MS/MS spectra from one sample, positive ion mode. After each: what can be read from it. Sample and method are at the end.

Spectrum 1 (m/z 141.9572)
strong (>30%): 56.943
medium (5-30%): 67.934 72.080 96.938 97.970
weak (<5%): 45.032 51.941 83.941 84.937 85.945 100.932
Likely inorganic or metal-containing ion.

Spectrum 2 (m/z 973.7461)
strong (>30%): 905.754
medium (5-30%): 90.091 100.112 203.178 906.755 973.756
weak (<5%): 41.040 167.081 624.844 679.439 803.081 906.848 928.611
By mass alone: 100.112 C6H14N+, 90.091 C4H12NO+. No confident formula. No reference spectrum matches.

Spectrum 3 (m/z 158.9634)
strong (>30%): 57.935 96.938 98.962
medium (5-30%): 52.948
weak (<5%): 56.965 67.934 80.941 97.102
Likely inorganic or metal-containing ion.

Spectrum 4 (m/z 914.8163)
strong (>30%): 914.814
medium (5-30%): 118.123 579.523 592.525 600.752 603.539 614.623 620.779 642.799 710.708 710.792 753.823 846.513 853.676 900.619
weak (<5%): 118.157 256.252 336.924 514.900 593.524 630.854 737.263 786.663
Tentative composition C58H108NO6+.

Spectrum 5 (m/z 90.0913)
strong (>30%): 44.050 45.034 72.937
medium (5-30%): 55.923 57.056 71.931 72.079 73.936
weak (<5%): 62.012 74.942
Ion formula C4H12NO+; adduct and structure open. This scan alone may not settle the call.

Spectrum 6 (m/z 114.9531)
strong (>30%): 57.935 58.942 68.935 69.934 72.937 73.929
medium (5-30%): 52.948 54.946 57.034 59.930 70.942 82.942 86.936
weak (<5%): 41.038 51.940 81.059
Likely inorganic or metal-containing ion.

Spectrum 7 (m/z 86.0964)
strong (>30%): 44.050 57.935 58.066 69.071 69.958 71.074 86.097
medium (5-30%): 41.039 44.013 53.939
Ion C5H12N+, likely [M+H]+ of C5H11N; structure open.

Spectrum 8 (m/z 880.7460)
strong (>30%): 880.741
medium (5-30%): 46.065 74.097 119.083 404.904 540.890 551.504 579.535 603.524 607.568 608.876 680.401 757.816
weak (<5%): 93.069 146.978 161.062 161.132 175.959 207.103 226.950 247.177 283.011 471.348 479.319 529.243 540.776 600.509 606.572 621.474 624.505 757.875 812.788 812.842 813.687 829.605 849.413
By mass alone: 161.132 C12H17+, 74.097 C4H12N+, 46.065 C2H8N+. No confident formula. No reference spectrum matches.

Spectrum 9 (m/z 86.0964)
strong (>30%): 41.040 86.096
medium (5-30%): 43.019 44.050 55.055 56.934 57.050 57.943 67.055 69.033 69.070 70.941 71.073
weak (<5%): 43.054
Ion C5H12N+, likely [M+H]+ of C5H11N; structure open.

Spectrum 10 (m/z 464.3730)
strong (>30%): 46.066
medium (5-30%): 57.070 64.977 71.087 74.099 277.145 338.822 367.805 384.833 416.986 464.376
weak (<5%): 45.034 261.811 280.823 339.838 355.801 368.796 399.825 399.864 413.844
Tentative composition C28H50NO4+.
Candidates for C28H46O4 [M+NH4]+, with the chance of each: Didecyl phthalate, CCCCCCCCCCOC(=O)c1ccccc1C(=O)OCCCCCCCCCC (10%) | not listed (90%)
Assigned peaks: m/z 464.376 C28H50NO4+ precursor | m/z 57.070 C4H9+ | m/z 46.066 C2H8N+

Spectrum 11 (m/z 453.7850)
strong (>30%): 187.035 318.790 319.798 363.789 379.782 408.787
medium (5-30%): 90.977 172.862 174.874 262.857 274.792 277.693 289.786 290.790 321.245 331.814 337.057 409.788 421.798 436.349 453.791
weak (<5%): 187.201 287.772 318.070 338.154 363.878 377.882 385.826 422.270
Likely inorganic or metal-containing ion.

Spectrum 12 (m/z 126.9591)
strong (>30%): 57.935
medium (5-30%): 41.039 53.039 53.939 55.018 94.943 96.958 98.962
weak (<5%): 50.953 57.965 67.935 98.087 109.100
Likely inorganic or metal-containing ion.

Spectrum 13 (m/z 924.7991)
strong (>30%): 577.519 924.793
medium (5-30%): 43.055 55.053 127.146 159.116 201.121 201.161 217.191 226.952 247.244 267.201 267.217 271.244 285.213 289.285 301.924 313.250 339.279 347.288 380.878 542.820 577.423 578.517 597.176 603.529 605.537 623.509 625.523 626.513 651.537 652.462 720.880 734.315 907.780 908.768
By mass alone: 159.116 C12H15+. No confident formula. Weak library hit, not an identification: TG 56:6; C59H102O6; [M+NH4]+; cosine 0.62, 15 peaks.

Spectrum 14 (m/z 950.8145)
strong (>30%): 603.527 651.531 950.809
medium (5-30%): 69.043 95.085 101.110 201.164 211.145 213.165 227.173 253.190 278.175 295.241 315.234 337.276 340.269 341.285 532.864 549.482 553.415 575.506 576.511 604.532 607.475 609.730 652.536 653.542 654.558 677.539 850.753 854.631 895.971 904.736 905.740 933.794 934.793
By mass alone: 95.085 C7H11+. No confident formula. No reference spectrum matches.

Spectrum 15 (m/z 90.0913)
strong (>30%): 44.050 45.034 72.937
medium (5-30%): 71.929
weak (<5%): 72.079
Tentative composition C4H12NO+. This spectrum alone may not be enough to confirm it.
Candidates for C4H11NO [M+H]+, with the chance of each: 2-(ethylamino)ethanol, CCNCCO (25%) | Dimethylethanolamine, CN(C)CCO (14%) | not listed (61%)
Assigned peaks: m/z 45.034 C2H5O+ (loss of C2H7N) | m/z 44.050 C2H6N+ (loss of C2H6O)

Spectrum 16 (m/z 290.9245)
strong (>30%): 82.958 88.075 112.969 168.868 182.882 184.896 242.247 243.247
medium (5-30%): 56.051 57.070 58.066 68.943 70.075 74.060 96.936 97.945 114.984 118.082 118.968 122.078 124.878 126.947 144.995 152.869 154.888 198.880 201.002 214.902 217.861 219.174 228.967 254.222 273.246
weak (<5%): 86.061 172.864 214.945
By mass alone: 88.075 C4H10NO+, 74.060 C3H8NO+, 57.070 C4H9+. No confident formula. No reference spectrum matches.

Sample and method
Species: Homo sapiens
Acquired on: 6545 Q-TOF LC/MS
Study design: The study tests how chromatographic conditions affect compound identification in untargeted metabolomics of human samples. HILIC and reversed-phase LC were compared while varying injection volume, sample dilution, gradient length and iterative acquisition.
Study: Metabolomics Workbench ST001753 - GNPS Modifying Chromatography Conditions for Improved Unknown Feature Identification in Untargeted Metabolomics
Keywords: GNPS
